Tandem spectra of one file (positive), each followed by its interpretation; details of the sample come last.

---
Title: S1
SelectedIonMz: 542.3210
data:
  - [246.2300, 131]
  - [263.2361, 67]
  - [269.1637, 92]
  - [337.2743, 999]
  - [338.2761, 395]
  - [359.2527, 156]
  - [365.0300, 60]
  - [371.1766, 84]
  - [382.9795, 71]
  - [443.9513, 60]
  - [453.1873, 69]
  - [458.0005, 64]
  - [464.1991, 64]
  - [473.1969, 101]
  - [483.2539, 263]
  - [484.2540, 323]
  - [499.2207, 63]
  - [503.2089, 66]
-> Likely formula C26H50NO7P ([M+Na]+, ion C26H50NNaO7P+). A better scan would help confirm this. RT = 373 s

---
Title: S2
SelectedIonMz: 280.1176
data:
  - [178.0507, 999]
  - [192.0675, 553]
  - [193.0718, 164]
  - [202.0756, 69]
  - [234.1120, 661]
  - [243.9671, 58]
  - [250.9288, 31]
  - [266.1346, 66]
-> Mass differences fit CH2O2 to 234.1120. Likely formula C14H17NO5 ([M+H]+, ion C14H18NO5+). A better scan would help confirm this. RT = 225 s

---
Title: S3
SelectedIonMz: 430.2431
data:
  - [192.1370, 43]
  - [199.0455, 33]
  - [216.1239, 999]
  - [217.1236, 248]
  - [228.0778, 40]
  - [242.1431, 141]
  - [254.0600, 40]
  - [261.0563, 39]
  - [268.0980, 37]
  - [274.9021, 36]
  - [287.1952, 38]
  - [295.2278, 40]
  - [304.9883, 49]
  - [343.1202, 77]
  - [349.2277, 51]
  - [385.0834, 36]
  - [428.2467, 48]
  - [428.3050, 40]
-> Tentative composition C21H36NO8+. A better scan would help confirm this. RT = 205 s

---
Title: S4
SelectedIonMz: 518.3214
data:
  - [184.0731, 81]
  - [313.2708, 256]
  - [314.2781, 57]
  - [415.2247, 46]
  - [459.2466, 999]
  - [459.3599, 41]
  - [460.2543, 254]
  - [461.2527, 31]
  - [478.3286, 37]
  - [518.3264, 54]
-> Mass differences fit C3H9N to 459.2466. Tentatively the lipid LPC 16:0 (C24H50NO7P, [M+Na]+). RT = 393 s

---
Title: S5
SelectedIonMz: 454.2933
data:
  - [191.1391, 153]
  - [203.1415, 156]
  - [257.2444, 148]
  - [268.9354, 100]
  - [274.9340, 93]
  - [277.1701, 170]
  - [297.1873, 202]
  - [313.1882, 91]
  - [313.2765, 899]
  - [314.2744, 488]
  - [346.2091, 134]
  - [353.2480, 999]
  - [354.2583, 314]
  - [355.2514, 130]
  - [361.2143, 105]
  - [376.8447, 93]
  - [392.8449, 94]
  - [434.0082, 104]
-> The ion is C21H45NO7P+. A better scan would help confirm this. RT = 382 s

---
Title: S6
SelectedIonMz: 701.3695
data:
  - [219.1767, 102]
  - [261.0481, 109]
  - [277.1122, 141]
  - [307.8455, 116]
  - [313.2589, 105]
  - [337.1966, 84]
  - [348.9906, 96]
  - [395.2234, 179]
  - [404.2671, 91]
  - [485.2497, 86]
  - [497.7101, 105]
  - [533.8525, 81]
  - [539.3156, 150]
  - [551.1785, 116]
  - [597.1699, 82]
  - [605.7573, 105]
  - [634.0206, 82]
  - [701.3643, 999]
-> Mass differences fit C6H10O5 to 539.3156. Formula candidates: C41H51F2N4O2S+, score 0.31; C38H52F3N4O3S+, score 0.18. RT = 376 s

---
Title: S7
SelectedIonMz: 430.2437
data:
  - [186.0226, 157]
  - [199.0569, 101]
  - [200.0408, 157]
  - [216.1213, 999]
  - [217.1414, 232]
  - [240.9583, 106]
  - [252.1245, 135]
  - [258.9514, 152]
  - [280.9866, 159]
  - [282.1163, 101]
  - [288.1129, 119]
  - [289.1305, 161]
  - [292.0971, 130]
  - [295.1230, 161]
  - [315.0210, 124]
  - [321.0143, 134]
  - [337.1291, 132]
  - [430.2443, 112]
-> Tentative composition C21H36NO8+. A better scan would help confirm this. RT = 198 s

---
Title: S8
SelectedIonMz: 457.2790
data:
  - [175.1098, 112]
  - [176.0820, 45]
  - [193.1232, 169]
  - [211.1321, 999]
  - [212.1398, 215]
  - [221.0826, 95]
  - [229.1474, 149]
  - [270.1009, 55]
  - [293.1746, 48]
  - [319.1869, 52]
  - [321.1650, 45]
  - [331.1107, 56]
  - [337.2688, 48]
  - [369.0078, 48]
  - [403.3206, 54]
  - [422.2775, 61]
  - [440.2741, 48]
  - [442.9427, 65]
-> The ion is C24H41O8+. A better scan would help confirm this. RT = 410 s

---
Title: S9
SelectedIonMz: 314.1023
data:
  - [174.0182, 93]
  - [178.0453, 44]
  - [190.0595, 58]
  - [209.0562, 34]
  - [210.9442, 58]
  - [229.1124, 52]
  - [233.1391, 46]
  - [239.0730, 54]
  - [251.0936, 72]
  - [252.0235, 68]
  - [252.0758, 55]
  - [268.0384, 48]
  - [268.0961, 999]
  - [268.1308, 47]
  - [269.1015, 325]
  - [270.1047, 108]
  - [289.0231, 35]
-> Mass differences fit CH2O2 to 268.0961. Tentative composition C17H16NO5+. RT = 225 s

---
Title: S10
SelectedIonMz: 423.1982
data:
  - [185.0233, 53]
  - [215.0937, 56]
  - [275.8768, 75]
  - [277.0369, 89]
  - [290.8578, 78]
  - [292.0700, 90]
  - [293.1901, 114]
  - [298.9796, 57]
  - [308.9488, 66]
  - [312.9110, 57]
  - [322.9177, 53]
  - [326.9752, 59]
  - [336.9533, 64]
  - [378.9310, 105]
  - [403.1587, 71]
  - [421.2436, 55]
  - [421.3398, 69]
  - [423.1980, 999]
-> Tentative composition C20H32NaO8+. This ion alone may not settle the call. RT = 352 s

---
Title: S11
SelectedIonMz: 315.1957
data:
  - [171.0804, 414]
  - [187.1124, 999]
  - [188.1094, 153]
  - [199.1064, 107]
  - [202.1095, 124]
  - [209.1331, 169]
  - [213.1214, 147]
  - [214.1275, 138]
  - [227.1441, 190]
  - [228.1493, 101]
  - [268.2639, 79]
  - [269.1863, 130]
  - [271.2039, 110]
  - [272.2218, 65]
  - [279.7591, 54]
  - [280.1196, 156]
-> Tentatively CC(C)c1ccc2c(c1)C(=O)CC1C(C)(C(=O)O)CCCC21C or a related isomer (C20H26O3, [M+H]+). A better scan would help confirm this. RT = 381 s.
Structure candidates for C20H26O3 [M+H]+, most likely first: 0.38 CC(C)c1ccc2c(c1)C(=O)CC1C(C)(C(=O)O)CCCC21C; 0.03 CC(C)c1ccc2c(c1)C(=O)C(O)C1C(C)(C=O)CCCC21C; 0.59 something else

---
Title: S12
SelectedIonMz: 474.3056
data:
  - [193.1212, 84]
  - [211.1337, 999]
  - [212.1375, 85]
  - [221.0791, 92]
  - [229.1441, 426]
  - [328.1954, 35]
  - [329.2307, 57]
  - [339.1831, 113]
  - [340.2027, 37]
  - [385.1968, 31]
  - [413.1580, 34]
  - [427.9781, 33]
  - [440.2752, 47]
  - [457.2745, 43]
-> The ion is C24H44NO8+. A better scan would help confirm this. RT = 409 s

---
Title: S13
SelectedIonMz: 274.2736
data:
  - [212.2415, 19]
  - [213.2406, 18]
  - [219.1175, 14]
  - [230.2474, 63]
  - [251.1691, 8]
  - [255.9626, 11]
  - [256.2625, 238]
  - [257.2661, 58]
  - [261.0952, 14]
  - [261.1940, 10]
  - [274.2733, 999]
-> Mass differences fit H2O to 256.2625. Likely formula C16H35NO2 ([M+H]+, ion C16H36NO2+). A better scan would help confirm this. RT = 318 s.
Structure candidates for C16H35NO2 [M+H]+, most likely first: 0.16 Lauryldiethanolamine, CCCCCCCCCCCCN(CCO)CCO; 0.84 something else

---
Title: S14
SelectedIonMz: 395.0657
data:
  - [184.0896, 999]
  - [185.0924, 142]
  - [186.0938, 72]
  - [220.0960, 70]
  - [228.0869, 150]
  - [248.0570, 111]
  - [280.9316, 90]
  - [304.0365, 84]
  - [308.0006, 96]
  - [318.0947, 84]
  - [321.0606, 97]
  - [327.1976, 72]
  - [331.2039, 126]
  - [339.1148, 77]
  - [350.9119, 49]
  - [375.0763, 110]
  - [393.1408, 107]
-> Formula candidates: C15H15N4O7S+, score 0.33. RT = 197 s

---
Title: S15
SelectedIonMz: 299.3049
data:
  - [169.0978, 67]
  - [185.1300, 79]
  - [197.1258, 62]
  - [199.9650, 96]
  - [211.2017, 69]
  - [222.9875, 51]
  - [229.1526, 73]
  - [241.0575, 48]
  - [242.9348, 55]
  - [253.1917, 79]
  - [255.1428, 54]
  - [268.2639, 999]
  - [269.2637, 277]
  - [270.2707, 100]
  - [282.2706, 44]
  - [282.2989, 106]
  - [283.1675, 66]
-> Mass differences fit CH5N to 268.2639. [M+H]+ of C18H38N2O; probably N-(4-aminobutyl)tetradecanamide, CCCCCCCCCCCCCC(=O)NCCCCN or a near isomer. RT = 356 s

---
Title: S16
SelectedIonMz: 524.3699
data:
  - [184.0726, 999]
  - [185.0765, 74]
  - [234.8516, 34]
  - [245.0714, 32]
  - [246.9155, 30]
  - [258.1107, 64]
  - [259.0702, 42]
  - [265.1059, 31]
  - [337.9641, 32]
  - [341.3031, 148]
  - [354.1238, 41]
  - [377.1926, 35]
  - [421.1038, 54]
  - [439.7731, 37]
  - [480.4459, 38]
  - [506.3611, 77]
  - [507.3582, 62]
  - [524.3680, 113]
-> The ion is C26H55NO7P+. A better scan would help confirm this. RT = 429 s

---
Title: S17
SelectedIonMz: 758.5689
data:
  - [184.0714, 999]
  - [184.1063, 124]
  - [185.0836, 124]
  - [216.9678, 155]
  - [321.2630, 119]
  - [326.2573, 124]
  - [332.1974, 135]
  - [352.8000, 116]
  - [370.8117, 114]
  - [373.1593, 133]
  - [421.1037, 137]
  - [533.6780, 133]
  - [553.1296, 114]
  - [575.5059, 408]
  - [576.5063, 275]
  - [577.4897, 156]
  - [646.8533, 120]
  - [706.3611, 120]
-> The ion is C42H81NO8P+. RT = 418 s

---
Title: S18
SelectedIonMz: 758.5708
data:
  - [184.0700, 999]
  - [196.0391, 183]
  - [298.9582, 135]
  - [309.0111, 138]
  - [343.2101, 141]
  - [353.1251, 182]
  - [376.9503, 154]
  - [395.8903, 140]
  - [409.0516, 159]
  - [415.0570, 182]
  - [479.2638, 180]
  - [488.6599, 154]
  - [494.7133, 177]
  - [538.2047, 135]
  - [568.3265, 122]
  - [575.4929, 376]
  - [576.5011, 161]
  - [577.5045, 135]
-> Tentative composition C42H81NO8P+. RT = 412 s

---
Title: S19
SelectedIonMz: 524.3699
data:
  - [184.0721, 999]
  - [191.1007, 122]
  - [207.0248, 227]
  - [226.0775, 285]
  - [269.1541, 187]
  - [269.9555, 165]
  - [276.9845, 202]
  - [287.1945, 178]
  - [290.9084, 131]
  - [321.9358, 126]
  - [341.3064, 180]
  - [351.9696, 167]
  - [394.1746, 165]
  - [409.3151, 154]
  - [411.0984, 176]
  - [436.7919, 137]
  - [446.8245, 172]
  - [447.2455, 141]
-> The ion is C26H55NO7P+. RT = 422 s

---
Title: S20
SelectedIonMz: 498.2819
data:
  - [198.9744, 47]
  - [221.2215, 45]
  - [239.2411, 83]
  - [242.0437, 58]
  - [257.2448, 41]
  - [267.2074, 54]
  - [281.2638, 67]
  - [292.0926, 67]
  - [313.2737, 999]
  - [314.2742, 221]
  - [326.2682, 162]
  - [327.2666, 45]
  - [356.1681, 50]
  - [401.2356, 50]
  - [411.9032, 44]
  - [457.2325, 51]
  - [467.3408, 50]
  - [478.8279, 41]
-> Probably LPS 16:0, C22H44NO9P, as [M+H]+. RT = 381 s

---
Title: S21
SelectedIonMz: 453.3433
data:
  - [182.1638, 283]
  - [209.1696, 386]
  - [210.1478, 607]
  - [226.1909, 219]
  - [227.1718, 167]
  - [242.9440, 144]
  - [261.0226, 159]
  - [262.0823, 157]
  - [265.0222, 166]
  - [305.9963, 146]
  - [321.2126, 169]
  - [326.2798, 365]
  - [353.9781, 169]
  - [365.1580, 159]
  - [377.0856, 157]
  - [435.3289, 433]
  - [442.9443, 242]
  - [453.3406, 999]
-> The ion is C24H45N4O4+. A better scan would help confirm this. RT = 197 s

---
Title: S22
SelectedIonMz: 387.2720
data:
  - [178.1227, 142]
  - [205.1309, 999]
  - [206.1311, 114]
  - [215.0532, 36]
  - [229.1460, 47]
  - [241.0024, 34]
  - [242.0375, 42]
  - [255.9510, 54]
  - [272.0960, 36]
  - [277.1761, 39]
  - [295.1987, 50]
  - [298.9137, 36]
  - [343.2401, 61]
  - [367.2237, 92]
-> The ion is C20H36N4NaO2+. A better scan would help confirm this. RT = 219 s

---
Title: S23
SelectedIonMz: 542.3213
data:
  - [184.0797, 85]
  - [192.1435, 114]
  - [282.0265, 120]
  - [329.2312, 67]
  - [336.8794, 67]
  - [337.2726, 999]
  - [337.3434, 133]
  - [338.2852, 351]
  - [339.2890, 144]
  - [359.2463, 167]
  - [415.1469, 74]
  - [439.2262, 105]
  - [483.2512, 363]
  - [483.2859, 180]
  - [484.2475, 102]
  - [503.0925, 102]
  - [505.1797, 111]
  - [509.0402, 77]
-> Likely formula C26H50NO7P ([M+Na]+, ion C26H50NNaO7P+). RT = 374 s

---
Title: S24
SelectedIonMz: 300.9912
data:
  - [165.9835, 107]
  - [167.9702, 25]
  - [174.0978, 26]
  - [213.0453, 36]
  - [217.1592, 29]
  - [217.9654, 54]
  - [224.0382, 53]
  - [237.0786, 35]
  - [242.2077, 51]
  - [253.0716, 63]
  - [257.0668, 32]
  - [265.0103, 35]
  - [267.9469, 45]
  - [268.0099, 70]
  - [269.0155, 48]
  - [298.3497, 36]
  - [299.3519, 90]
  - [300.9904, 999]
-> The ion is C14H9N2S3+. A better scan would help confirm this. RT = 415 s

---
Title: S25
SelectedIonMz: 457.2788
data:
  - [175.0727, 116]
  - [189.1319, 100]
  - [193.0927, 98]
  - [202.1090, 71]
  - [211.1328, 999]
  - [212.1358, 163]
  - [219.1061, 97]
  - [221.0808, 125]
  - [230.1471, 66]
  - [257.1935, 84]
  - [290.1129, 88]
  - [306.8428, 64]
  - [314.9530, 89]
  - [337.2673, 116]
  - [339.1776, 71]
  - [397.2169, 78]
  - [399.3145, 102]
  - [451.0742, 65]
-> Fragments: 221.0808 C12H13O4+, 211.1328 C12H19O3+. Tentative composition C24H41O8+. RT = 409 s

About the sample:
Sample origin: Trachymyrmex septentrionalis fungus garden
MS platform: maXis
This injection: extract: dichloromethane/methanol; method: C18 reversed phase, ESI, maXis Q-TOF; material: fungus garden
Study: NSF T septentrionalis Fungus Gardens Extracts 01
